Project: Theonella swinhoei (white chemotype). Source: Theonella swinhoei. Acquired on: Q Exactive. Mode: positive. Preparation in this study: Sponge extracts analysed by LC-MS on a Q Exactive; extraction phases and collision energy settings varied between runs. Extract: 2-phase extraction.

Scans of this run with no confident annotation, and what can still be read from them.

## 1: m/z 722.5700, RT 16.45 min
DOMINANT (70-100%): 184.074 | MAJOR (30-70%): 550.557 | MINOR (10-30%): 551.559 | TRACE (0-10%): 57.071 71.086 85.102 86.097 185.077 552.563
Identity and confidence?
Tentative composition C39H81NO8P+. Confidence 0.54.
Annotated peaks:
  57.071 C4H9+
  71.086 C5H11+
  85.102 C6H13+
  184.074 C5H15NO4P+
  550.557 C36H72NO2+

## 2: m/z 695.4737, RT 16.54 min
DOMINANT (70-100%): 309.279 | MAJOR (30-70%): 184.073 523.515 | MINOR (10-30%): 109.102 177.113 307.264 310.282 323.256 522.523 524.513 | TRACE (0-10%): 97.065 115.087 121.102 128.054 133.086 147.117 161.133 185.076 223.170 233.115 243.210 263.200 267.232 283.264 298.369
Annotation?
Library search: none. Formula: undetermined. By mass alone: 161.133 C12H17+, 147.117 C11H15+, 115.087 C5H11N2O+, 109.102 C8H13+, 97.065 C6H9O+.

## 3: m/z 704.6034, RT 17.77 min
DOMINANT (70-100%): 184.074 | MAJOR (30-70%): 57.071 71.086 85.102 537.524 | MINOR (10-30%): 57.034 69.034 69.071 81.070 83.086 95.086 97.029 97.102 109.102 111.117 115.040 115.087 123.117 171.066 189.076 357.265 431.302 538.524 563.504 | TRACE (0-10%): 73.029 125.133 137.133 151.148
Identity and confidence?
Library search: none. Formula: undetermined. By mass alone: 151.148 C11H19+, 137.133 C10H17+, 125.133 C9H17+, 123.117 C9H15+, 115.087 C5H11N2O+, 115.040 C5H7O3+, 111.117 C8H15+, 109.102 C8H13+, 97.102 C7H13+, 97.029 C5H5O2+, 95.086 C7H11+, 85.102 C6H13+, 83.086 C6H11+, 81.070 C6H9+, 73.029 C3H5O2+, 71.086 C5H11+, 69.071 C5H9+, 69.034 C4H5O+, 57.071 C4H9+, 57.034 C3H5O+.

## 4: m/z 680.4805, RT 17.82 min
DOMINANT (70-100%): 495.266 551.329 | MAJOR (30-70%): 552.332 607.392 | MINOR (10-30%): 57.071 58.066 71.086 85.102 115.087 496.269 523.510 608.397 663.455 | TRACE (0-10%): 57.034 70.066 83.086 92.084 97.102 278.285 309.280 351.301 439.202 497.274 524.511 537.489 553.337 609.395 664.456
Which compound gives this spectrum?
[M+NH4]+ of C42H63O4P, probably Tris(2,4-di-tert-butylphenyl)phosphate, CC(C)(C)c1ccc(OP(=O)(Oc2ccc(C(C)(C)C)cc2C(C)(C)C)Oc2ccc(C(C)(C)C)cc2C(C)(C)C)c(C(C)(C)C)c1. Likely class: Organic phosphoric acids and derivatives. Confidence 0.76.
Annotated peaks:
  57.034 C3H5O+
  57.071 C4H9+ (piece *C(C)(C)C)
  71.086 C5H11+
  83.086 C6H11+
  85.102 C6H13+
  97.102 C7H13+
  278.285 C19H36N+
  495.266 C30H40O4P+
  551.329 C34H48O4P+
  607.392 C38H56O4P+ loss of C4H11N
  663.455 C42H64O4P+ loss of NH3
Ranked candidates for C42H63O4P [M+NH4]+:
  0.76 Tris(2,4-di-tert-butylphenyl)phosphate, CC(C)(C)c1ccc(OP(=O)(Oc2ccc(C(C)(C)C)cc2C(C)(C)C)Oc2ccc(C(C)(C)C)cc2C(C)(C)C)c(C(C)(C)C)c1
  0.24 none of these

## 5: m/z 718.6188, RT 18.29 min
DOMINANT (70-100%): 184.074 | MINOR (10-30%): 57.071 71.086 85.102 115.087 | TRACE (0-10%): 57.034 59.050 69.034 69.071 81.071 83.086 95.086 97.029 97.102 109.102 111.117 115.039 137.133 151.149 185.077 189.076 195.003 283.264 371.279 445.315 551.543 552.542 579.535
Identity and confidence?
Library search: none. Formula: undetermined. By mass alone: 115.087 C5H11N2O+, 115.039 C5H7O3+, 111.117 C8H15+, 109.102 C8H13+, 97.102 C7H13+, 97.029 C5H5O2+, 95.086 C7H11+, 85.102 C6H13+, 83.086 C6H11+, 81.071 C6H9+, 71.086 C5H11+, 57.071 C4H9+.

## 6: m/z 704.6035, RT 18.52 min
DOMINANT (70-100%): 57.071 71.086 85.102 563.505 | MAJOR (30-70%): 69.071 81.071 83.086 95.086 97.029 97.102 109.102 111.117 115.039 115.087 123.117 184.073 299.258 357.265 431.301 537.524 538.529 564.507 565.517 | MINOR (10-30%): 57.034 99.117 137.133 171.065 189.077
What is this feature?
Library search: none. Formula: undetermined. By mass alone: 137.133 C10H17+, 123.117 C9H15+, 115.087 C5H11N2O+, 115.039 C5H7O3+, 111.117 C8H15+, 109.102 C8H13+, 99.117 C7H15+, 97.102 C7H13+, 97.029 C5H5O2+, 95.086 C7H11+, 85.102 C6H13+, 83.086 C6H11+, 81.071 C6H9+, 71.086 C5H11+, 69.071 C5H9+, 57.071 C4H9+, 57.034 C3H5O+.

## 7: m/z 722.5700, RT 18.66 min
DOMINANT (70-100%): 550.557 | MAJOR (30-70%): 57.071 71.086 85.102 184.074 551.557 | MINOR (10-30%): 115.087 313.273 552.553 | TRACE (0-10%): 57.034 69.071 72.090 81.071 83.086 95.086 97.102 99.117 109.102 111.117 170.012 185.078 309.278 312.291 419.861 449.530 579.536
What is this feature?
Tentative composition C39H81NO8P+. Confidence 0.54.
Annotated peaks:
  57.034 C3H5O+
  57.071 C4H9+
  71.086 C5H11+
  85.102 C6H13+
  95.086 C7H11+
  97.102 C7H13+
  99.117 C7H15+
  109.102 C8H13+
  184.074 C5H15NO4P+
  550.557 C36H72NO2+
  579.536 C37H71O4+

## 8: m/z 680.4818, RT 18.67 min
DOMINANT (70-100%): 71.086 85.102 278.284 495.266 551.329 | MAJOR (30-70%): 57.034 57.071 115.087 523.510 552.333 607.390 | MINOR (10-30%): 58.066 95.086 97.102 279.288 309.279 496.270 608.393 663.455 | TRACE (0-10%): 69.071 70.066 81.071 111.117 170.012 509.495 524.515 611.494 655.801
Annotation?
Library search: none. Formula: undetermined. By mass alone: 115.087 C5H11N2O+, 111.117 C8H15+, 97.102 C7H13+, 95.086 C7H11+, 85.102 C6H13+, 81.071 C6H9+, 71.086 C5H11+, 70.066 C4H8N+, 69.071 C5H9+, 57.071 C4H9+, 57.034 C3H5O+.
